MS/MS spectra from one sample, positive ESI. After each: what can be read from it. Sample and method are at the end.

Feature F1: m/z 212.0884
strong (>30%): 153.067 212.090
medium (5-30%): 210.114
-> Best ion formula, uncertain: C8H15NNaO4+. Another ion of the same compound would help confirm this. tR 2.2 min.

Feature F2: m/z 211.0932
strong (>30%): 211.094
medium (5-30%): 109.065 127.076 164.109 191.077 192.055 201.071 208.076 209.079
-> Best ion formula, uncertain: C9H16NaO4+. Another ion of the same compound would help confirm this. tR 3.2 min.

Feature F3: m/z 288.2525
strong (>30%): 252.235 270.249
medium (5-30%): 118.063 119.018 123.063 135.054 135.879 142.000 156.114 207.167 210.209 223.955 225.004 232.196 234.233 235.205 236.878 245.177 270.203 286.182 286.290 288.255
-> Best ion formula, uncertain: C16H34NO3+. A better scan would help confirm this. Some main peaks are unassigned, so the spectrum may be mixed. tR 4.5 min.

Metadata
Sample origin: Homo sapiens
Acquired on: maXis
Preparation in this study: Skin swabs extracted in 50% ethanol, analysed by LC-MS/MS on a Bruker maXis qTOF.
This injection: time: day 9; material: facial skin swab
Project: 3D molecular analysis of skin surface Time Course -man-Face. MS/MS Data
